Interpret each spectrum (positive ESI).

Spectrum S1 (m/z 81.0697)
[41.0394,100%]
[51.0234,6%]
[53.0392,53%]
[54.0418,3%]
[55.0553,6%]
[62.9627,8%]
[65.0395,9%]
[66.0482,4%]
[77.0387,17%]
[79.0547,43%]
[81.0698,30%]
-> Ion formula probably C6H9+. RT 6870 s.
Peak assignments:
  81.0698 precursor
  65.0395 C5H5+ loss of CH4
  53.0392 C4H5+ loss of C2H4
  51.0234 C4H3+ loss of C2H6
  41.0394 C3H5+ loss of C3H4

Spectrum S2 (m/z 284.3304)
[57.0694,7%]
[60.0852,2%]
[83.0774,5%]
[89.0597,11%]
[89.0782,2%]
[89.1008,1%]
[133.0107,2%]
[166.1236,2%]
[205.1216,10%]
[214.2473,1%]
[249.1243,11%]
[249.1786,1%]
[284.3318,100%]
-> Small ions: 57.0694 C4H9+. RT 7152 s.

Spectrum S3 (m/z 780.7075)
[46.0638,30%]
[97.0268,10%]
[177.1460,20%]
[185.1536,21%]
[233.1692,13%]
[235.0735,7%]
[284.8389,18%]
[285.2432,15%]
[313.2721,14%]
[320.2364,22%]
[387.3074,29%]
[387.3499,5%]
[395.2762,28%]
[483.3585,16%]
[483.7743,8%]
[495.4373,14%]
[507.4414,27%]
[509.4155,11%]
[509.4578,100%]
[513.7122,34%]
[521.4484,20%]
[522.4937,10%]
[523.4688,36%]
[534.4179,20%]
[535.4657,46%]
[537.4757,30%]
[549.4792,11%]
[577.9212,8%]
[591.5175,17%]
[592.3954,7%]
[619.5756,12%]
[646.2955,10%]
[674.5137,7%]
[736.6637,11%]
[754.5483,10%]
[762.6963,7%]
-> Ion formula probably C48H94NO6+. RT 6185 s.

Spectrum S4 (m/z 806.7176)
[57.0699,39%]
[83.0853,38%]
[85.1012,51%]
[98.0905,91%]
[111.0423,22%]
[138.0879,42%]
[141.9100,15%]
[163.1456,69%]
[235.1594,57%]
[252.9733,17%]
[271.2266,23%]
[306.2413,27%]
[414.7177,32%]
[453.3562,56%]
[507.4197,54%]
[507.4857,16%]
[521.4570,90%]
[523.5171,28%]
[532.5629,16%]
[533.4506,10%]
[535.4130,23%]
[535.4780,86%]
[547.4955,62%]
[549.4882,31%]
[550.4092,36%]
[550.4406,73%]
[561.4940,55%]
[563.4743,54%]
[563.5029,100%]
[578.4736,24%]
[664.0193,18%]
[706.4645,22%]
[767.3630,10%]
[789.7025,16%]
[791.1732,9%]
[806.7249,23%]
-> Ion formula probably C50H96NO6+. RT 6183 s.

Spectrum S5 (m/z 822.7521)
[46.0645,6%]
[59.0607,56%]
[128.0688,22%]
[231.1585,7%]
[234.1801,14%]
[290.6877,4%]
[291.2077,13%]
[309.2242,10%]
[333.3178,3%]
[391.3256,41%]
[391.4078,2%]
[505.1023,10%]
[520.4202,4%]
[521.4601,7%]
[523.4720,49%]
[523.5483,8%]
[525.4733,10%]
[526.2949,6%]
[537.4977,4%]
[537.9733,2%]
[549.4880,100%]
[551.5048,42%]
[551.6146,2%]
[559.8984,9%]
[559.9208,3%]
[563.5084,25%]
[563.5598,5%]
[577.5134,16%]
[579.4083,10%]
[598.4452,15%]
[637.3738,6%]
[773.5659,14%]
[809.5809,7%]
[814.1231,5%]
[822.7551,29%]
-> Ion formula probably C51H100NO6+. Class: Glycerolipids. This scan alone may not settle the call. RT 6223 s.
Peak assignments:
  822.7551 precursor
  551.5048 C35H67O4+
  549.4880 C35H65O4+
  523.5483 C35H71O2+
  523.4720 C33H63O4+
  391.3256 C28H41N+•
  231.1585 C12H23O4+

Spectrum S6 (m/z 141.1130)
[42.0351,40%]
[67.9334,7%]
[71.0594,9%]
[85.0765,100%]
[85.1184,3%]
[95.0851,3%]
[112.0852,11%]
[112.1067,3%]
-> Ion formula probably C6H13N4+. Another ion of the same compound would help confirm this. RT 6591 s.
Peak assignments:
  85.0765 C4H9N2+ loss of C2H4N2
  71.0594 C3H7N2+ loss of C3H6N2

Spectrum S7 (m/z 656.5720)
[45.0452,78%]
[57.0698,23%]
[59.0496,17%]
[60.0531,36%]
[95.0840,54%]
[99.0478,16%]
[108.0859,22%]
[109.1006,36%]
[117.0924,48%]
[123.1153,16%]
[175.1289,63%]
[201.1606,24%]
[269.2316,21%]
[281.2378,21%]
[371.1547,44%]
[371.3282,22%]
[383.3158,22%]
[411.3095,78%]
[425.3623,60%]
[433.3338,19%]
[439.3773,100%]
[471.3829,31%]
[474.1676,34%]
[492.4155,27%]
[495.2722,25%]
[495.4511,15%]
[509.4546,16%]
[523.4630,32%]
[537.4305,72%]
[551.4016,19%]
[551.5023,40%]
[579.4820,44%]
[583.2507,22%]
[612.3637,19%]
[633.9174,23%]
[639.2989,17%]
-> Small ions: 109.1006 C8H13+, 59.0496 C3H7O+, 57.0698 C4H9+. RT 6148 s.

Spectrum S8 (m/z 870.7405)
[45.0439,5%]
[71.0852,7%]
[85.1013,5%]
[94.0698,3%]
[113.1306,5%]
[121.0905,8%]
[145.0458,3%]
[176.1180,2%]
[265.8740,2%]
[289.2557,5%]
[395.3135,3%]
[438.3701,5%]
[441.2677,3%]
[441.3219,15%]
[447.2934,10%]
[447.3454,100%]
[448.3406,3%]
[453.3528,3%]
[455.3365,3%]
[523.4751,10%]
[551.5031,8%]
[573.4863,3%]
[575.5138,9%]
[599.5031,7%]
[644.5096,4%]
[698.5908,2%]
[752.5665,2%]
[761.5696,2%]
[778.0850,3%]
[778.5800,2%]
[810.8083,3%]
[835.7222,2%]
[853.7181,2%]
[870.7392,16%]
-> Small ions: 85.1013 C6H13+, 71.0852 C5H11+. RT 6177 s.

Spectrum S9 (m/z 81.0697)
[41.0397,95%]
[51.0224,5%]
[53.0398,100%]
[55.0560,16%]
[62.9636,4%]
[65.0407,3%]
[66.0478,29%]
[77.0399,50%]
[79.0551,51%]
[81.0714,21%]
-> Ion formula probably C6H9+. May be an in-source fragment. RT 6893 s.

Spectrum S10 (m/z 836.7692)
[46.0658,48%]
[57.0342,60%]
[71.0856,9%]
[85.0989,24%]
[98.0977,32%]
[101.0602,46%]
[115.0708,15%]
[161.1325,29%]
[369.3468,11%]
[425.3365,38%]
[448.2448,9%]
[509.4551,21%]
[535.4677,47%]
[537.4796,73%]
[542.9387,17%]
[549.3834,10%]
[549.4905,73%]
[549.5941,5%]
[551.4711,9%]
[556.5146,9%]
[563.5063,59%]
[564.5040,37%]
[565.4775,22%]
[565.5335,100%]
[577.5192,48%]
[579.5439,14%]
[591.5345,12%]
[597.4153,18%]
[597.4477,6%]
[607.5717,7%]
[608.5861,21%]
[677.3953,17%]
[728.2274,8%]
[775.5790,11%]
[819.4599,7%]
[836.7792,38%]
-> Ion formula C52H102NO6+; adduct and structure open. This scan alone may not settle the call. RT 6207 s.

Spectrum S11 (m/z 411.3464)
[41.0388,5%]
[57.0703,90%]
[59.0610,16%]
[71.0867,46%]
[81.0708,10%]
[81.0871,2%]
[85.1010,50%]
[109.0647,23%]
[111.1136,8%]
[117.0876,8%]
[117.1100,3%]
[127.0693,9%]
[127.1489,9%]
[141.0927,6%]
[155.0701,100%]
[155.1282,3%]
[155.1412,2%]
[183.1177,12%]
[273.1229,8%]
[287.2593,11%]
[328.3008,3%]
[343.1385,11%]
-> Likely formula C25H46O4 ([M+H]+, ion C25H47O4+). Class: Fatty Acyls. RT 6777 s.
Possible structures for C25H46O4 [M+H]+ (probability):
  CC(C)CCCCCCOC(=O)C1CCCCC1C(=O)OCCCCCC(C)C, p=0.10
  not listed, p=0.90
Peak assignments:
  287.2593 C17H35O3+
  183.1177 C14H15+
  155.0701 C8H11O3+
  127.1489 C9H19+
  109.0647 C7H9O+
  85.1010 C6H13+
  81.0708 C6H9+
  57.0703 C4H9+
  41.0388 C3H5+

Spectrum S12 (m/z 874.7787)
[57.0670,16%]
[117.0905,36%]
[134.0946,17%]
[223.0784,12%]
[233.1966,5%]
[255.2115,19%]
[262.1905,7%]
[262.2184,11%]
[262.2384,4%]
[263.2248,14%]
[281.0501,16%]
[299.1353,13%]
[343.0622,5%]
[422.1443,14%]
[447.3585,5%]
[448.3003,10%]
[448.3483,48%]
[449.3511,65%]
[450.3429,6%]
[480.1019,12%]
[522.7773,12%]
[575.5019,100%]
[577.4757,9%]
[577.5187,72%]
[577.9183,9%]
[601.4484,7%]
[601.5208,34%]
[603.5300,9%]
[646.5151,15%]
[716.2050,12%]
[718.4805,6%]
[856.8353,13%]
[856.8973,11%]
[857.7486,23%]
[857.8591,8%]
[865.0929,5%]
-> Ion formula probably C55H104NO6+. Class: Glycerolipids. RT 6231 s.
Peak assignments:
  646.5151 C40H70O6+•
  601.5208 C39H69O4+
  577.5187 C37H69O4+
  575.5019 C37H67O4+
  449.3511 C27H47NO4+•
  299.1353 C14H21NO6+•
  263.2248 C17H29NO+•
  262.2384 C14H32NO3+
  255.2115 C19H27+
  117.0905 C6H13O2+

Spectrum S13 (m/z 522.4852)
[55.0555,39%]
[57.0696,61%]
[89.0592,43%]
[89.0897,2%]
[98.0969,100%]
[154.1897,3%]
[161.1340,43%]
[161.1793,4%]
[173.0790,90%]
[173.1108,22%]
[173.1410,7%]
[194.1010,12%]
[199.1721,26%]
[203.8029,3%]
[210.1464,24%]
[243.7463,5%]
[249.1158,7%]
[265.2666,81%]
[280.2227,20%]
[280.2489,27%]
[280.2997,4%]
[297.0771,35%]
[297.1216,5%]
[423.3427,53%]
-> Small ions: 98.0969 C6H12N+, 89.0592 C4H9O2+, 57.0696 C4H9+. Possible markers: 89.0592 (polyethylene glycol unit). RT 6728 s.

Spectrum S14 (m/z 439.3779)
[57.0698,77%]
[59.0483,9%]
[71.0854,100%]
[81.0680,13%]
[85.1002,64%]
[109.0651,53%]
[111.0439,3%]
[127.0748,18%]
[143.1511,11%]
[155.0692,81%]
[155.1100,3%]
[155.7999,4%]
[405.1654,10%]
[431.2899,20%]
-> Tentatively CC(C)CCCCCCCCOC(=O)C1CCCCC1C(=O)OCCCCCC(C)C or a related isomer (C27H50O4, [M+H]+). Class: Fatty Acyls. RT 7197 s.
Possible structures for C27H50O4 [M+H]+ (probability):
  CC(C)CCCCCCCOC(=O)C1CCCCC1C(=O)OCCCCCCC(C)C (in silico), p=0.10
  CC(C)CCCCCCCCOC(=O)C1CCCCC1C(=O)OCCCCCC(C)C, p=0.08
  CC(C)CCCCCCCCCOC(=O)C1CCCCC1C(=O)OCCCCC(C)C, p=0.07
  CC(C)CCCCCCCCCCOC(=O)C1CCCCC1C(=O)OCCCC(C)C, p=0.05
  CCCCCCCOC(=O)C1CCCCC1C(=O)OCCCCCCCCCC(C)C, p=0.03
  not listed, p=0.67
Peak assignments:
  155.0692 C8H11O3+
  127.0748 C7H11O2+
  109.0651 C7H9O+
  85.1002 C6H13+
  71.0854 C5H11+
  59.0483 C3H7O+
  57.0698 C4H9+

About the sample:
Sample origin: Homo sapiens
MS platform: 6545 Q-TOF LC/MS
Gradient duration: 120 min
Dose: 10 uL injection
Study: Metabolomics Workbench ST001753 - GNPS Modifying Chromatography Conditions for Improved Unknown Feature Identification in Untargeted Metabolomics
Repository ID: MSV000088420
